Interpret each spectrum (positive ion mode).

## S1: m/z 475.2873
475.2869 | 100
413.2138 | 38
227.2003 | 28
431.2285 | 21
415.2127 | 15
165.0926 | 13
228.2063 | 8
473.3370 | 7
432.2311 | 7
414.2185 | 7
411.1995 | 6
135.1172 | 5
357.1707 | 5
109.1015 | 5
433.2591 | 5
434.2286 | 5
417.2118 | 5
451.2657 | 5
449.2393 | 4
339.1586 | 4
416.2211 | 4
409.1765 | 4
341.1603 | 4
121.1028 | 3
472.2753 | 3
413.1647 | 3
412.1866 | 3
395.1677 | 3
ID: Small ions: 165.0926 C10H13O2+, 135.1172 C10H15+, 109.1015 C8H13+. Observed at 5.3 min.

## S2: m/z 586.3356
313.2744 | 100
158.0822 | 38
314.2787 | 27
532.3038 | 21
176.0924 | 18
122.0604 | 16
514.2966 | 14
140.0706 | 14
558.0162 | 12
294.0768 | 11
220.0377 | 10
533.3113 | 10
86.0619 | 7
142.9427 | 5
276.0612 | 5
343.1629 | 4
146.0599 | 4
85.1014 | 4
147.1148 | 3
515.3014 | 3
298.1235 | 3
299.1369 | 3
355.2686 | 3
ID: Tentative composition C26H53NO11P+. Observed at 4.7 min.
Fragment ions: 122.0604: C7H8NO+; 140.0706: C7H10NO2+; 158.0822: C7H12NO3+; 176.0924: C7H14NO4+; 220.0377: C7H11NO5P+; 313.2744: C19H37O3+; 514.2966: C26H45NO7P+ loss of H8O4; 533.3113: C23H50O11P+ loss of C3H3N

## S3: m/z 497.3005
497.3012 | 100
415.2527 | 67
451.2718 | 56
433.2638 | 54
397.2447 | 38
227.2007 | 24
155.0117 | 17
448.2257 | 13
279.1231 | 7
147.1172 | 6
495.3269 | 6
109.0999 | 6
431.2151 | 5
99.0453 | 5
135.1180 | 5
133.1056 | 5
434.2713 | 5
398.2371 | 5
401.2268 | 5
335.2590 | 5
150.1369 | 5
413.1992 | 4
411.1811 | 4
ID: Small ions: 147.1172 C11H15+, 135.1180 C10H15+, 99.0453 C5H7O2+. Observed at 5.3 min.

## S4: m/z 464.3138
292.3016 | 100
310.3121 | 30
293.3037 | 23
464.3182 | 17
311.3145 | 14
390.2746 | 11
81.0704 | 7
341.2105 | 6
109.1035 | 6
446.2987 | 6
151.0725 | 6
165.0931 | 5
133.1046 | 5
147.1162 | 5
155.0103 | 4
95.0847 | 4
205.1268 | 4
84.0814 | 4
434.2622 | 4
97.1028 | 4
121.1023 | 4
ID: Likely formula C23H46NO6P ([M+H]+, ion C23H47NO6P+). Class: Glycerophospholipids. A better scan would help confirm this. Observed at 5.2 min.
Fragment ions: 81.0704: C6H9+; 84.0814: C5H10N+; 155.0103: C3H8O5P+; 292.3016: C20H38N+; 310.3121: C20H40NO+; 341.2105: C15H34O6P+; 464.3182: precursor
Candidates for C23H46NO6P [M+H]+, with the chance of each: CCCCCC=CCC=CCCCCCCCCNCCOP(=O)(O)OCC(O)CO (in silico) (12%); other (88%)

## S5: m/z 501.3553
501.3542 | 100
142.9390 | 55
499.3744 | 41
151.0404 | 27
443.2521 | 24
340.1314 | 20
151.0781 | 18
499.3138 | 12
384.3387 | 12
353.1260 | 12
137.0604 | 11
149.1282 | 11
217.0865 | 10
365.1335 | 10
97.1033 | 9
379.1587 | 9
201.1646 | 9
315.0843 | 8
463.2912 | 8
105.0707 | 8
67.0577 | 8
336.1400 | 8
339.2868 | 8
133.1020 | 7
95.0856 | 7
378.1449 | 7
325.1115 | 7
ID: Small ions: 133.1020 C10H13+, 105.0707 C8H9+, 95.0856 C7H11+. Observed at 5.1 min.

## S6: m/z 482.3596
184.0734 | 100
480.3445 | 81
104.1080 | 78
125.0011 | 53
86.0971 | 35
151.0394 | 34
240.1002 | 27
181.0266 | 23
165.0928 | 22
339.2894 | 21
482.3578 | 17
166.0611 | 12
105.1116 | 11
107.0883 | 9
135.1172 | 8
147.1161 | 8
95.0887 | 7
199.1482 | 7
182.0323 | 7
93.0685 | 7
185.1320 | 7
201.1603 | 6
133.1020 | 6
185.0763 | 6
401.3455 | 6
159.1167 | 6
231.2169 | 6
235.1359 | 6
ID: Likely the lipid LPC O-16:0 (C24H52NO6P, [M+H]+). Observed at 5.1 min.
Fragment ions: 86.0971: C5H12N+; 104.1080: C5H14NO+; 125.0011: C2H6O4P+; 133.1020: C10H13+; 135.1172: C10H15+; 151.0394: C8H7O3+; 165.0928: C10H13O2+; 181.0266: C5H10O5P+; 184.0734: C5H15NO4P+; 199.1482: C15H19+; 240.1002: C8H19NO5P+; 482.3578: precursor

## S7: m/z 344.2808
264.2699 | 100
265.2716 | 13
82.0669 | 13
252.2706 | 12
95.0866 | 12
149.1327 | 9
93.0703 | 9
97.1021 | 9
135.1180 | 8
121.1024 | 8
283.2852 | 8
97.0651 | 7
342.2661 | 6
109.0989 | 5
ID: Tentative composition C19H38NO4+. Observed at 5.4 min.
Fragment ions: 93.0703: C7H9+; 95.0866: C7H11+; 97.0651: C6H9O+; 97.1021: C7H13+; 121.1024: C9H13+; 135.1180: C10H15+; 149.1327: C11H17+; 252.2706: C17H34N+ loss of C2H4O4; 264.2699: C18H34N+ loss of CH4O4

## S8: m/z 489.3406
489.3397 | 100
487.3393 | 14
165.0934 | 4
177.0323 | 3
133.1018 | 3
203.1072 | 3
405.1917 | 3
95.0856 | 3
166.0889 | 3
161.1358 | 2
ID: Small ions: 133.1018 C10H13+, 95.0856 C7H11+. Observed at 4.9 min.
